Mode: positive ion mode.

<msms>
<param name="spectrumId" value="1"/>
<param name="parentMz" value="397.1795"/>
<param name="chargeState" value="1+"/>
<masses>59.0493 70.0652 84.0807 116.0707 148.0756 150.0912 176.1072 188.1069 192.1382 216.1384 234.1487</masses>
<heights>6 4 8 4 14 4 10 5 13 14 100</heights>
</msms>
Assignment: Best ion formula, uncertain: C19H29N2O5S+. RT = 255 s

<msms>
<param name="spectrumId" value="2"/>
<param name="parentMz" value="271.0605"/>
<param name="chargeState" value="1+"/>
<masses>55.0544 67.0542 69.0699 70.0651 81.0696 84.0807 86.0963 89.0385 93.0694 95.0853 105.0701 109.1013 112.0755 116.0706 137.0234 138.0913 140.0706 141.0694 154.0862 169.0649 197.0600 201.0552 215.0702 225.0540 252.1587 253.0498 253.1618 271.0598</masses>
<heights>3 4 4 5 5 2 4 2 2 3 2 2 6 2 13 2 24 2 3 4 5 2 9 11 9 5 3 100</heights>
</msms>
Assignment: Precursor loses H2O to 253.0498, CH2O2 to 225.0540, C2H2O3 to 197.0600. By mass alone: 140.0706 C7H10NO2+, 86.0963 C5H12N+, 70.0651 C4H8N+. Commonly read as 86.0963 (leucine or isoleucine immonium), 70.0651 (proline immonium), though other structures fit. Formula: undetermined. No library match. RT = 257 s

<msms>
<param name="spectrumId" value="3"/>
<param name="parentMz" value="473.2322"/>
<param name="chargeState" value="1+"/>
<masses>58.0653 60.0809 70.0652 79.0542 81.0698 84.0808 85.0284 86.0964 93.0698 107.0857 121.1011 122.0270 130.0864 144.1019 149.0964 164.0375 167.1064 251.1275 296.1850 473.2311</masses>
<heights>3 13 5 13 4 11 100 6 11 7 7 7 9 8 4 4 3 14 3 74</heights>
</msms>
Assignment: Best ion formula, uncertain: C22H37N2O7S+. A better scan would help confirm this. RT = 268 s

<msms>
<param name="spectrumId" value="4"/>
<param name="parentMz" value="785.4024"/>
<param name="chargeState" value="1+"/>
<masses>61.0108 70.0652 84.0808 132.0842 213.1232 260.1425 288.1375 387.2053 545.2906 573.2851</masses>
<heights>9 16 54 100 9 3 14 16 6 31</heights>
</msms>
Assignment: Ion C38H57N8O8S+, likely [M+H]+ of C38H56N8O8S; structure open. RT = 268 s.
Candidates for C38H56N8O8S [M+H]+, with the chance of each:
0.10 CSCCC(C(=O)NC(CCC(N)=O)C(=O)NC(C(=O)NC(Cc1c[nH]c2ccccc12)C(=O)N1CCCC1C(=O)N1CCCC1C(=O)O)C(C)C)N(C)C (in silico)
0.90 something else

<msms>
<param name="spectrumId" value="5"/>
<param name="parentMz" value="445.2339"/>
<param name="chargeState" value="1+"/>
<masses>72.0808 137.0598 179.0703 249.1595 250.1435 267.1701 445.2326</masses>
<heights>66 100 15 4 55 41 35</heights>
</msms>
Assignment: [M+H]+ of C24H32N2O6; best candidate, uncertain: JBIR-94, COc1cc(CCC(=O)NCCCCNC(=O)CCc2ccc(O)c(OC)c2)ccc1O. RT = 269 s.
Candidates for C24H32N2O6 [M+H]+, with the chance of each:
0.69 JBIR-94, COc1cc(CCC(=O)NCCCCNC(=O)CCc2ccc(O)c(OC)c2)ccc1O
0.31 something else

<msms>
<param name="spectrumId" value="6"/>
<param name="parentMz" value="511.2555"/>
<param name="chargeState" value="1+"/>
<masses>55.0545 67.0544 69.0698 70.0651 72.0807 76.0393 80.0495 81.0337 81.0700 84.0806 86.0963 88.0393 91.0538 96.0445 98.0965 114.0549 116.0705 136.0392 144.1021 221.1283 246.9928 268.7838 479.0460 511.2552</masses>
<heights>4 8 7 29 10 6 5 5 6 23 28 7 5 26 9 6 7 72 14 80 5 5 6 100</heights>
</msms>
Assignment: By mass alone: 96.0445 C5H6NO+, 86.0963 C5H12N+, 70.0651 C4H8N+. Commonly read as 86.0963 (leucine or isoleucine immonium), 70.0651 (proline immonium), though other structures fit. Candidate ion formulas, none certain: C27H35N4O6+, score 0.08. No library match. RT = 267 s

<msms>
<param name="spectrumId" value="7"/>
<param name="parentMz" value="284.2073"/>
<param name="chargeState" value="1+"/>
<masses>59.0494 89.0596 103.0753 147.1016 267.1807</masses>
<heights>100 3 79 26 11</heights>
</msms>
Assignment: Precursor loses NH3 to 267.1807. [M+NH4]+ of C12H26O6, probably 2,5,8,11,14,17-Hexaoxaoctadecane, COCCOCCOCCOCCOCCOC. Class: Organooxygen compounds. RT = 253 s.
Candidates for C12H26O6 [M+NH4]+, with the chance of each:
0.86 2,5,8,11,14,17-Hexaoxaoctadecane, COCCOCCOCCOCCOCCOC
0.14 something else

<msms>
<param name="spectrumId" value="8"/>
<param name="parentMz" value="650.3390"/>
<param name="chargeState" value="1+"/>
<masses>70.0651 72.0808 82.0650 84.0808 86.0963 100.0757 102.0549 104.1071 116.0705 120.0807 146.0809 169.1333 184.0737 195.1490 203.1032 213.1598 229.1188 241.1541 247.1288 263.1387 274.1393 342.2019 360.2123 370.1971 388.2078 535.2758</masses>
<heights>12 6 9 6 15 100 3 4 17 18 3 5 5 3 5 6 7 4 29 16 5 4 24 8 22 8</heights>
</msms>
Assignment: Ion C31H48N5O10+, likely [M+H]+ of C31H47N5O10; structure open. RT = 267 s

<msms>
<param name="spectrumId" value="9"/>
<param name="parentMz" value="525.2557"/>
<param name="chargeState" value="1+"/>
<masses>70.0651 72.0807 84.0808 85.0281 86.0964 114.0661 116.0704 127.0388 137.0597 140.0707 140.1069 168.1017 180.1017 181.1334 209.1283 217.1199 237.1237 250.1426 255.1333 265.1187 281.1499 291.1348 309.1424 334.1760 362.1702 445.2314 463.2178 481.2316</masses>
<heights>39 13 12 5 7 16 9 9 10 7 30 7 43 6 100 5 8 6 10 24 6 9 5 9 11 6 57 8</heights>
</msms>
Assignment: By mass alone: 114.0661 C4H8N3O+, 72.0807 C4H10N+, 70.0651 C4H8N+. Commonly read as 70.0651 (proline immonium), though other structures fit. Candidate ion formulas, none certain: C24H37N4O9+, score 0.09. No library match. RT = 265 s

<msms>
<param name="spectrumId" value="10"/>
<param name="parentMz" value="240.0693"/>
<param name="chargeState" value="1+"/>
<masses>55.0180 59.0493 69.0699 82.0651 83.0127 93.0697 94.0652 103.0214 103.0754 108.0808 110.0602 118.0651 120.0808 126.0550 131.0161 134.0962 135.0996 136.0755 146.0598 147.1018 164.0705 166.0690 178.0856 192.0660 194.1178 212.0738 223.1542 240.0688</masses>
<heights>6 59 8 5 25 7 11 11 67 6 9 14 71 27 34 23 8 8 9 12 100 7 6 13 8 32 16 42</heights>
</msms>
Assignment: Precursor loses CO to 212.0738, CH4S to 192.0660. By mass alone: 126.0550 C6H8NO2+, 120.0808 C8H10N+, 59.0493 C3H7O+. Commonly read as 120.0808 (phenylalanine immonium), though other structures fit. Candidate ion formulas, none certain: C11H14NO3S+, score 0.72. The first would be C11H13NO3S as [M+H]+. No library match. RT = 254 s

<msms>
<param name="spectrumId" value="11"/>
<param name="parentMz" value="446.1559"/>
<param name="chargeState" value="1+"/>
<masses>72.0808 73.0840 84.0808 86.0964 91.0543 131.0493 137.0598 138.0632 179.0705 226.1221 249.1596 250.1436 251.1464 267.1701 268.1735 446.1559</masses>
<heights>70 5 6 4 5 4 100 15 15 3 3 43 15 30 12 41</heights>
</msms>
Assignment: By mass alone: 91.0543 C7H7+, 84.0808 C5H10N+, 72.0808 C4H10N+. Formula: undetermined. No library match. RT = 268 s

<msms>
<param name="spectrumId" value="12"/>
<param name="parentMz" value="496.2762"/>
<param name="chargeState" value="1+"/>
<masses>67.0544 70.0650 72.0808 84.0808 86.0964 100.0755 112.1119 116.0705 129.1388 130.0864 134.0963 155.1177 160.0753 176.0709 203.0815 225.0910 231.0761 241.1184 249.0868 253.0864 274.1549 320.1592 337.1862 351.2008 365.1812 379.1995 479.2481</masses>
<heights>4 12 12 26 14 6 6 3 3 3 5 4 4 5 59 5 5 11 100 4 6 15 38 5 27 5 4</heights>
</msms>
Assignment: By mass alone: 86.0964 C5H12N+, 84.0808 C5H10N+, 70.0650 C4H8N+. Commonly read as 84.0808 (lysine or pipecolate immonium), though other structures fit. Formula: undetermined. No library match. RT = 254 s

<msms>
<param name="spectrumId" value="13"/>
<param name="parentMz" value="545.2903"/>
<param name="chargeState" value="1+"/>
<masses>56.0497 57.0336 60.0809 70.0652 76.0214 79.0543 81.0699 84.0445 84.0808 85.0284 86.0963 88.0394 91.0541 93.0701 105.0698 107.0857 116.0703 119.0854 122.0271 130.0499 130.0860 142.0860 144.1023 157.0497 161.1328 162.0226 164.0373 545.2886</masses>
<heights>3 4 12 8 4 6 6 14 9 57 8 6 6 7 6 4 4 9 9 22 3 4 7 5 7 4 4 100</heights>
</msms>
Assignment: By mass alone: 130.0499 C5H8NO3+, 85.0284 C4H5O2+, 84.0445 C4H6NO+. Commonly read as 85.0284 (the acylcarnitine marker), 84.0445 (glutamate or glutamine fragment), though other structures fit. Candidate ion formulas, none certain: C26H45N2O8S+, score 0.08. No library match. RT = 269 s

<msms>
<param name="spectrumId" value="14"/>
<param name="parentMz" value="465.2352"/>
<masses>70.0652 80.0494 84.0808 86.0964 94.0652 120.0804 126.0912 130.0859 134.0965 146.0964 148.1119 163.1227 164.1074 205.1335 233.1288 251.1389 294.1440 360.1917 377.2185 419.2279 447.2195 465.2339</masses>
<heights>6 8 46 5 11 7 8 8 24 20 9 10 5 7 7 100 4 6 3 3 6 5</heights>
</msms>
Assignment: Best ion formula, uncertain: C22H33N4O7+. Another ion of the same compound would help confirm this. RT = 258 s

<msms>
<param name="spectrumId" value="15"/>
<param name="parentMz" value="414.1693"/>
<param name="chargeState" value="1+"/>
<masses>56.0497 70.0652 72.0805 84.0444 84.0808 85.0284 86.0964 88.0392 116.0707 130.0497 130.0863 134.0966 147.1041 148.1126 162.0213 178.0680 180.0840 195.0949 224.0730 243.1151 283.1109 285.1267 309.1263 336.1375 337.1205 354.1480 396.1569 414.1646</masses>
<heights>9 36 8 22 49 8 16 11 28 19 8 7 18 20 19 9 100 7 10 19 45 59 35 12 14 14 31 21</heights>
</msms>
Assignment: Precursor loses C2H4O2 to 354.1480, C5H7NO3 to 285.1267. By mass alone: 116.0707 C5H10NO2+, 84.0808 C5H10N+, 70.0652 C4H8N+. Commonly read as 84.0808 (lysine or pipecolate immonium), 70.0652 (proline immonium), though other structures fit. Candidate ion formulas, none certain: C18H28N3O6S+, score 0.43. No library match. RT = 260 s

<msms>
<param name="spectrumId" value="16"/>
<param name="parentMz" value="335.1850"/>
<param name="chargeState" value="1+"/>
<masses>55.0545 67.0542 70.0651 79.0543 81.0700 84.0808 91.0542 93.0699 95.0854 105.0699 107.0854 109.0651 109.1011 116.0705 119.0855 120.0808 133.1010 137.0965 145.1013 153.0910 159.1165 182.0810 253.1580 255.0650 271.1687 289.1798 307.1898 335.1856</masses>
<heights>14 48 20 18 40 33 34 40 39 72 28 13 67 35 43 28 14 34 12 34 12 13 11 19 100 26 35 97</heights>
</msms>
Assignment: Precursor loses CO to 307.1898, CH2O2 to 289.1798, CH2O2 + H2O to 271.1687. By mass alone: 109.1011 C8H13+, 105.0699 C8H9+, 67.0542 C5H7+. Formula: undetermined. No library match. RT = 269 s

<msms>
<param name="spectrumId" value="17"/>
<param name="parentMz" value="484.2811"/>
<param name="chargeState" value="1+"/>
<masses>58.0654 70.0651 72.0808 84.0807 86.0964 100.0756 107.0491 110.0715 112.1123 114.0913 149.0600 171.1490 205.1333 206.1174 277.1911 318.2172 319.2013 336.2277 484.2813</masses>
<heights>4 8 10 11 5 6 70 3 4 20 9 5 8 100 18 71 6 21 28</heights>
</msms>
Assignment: [M+H]+ of C27H37N3O5; best candidate, uncertain: CC(=O)NCCCCN(CCCNC(=O)CCc1ccc(O)cc1)C(=O)CCc1ccc(O)cc1. RT = 263 s.
Candidates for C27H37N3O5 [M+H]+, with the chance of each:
0.64 CC(=O)NCCCCN(CCCNC(=O)CCc1ccc(O)cc1)C(=O)CCc1ccc(O)cc1
0.36 something else

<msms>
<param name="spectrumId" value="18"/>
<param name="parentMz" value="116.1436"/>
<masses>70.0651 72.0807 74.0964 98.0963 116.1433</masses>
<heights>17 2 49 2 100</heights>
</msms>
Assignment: Precursor loses C3H6 to 74.0964. Ion C7H18N+, likely [M+H]+ of C7H17N; structure open. RT = 263 s

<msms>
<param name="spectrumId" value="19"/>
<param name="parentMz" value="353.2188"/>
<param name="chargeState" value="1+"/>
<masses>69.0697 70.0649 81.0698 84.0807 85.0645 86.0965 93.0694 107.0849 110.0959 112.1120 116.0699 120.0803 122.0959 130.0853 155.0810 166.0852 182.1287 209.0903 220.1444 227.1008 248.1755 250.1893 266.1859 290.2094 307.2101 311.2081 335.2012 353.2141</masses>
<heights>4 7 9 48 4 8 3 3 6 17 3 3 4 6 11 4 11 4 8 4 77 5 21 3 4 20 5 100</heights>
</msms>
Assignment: Precursor loses C2H2O to 311.2081. By mass alone: 112.1120 C7H14N+, 84.0807 C5H10N+, 81.0698 C6H9+. Commonly read as 84.0807 (lysine or pipecolate immonium), though other structures fit. Candidate ion formulas, none certain: C17H29N4O4+, score 0.66. The first would be C17H28N4O4 as [M+H]+. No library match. RT = 251 s

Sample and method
Sample origin: Mus musculus
Mass spectrometer: Q Exactive
Sample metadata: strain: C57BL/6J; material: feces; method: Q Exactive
Title: Hyperglycemic Gut Antibiotic Resilience
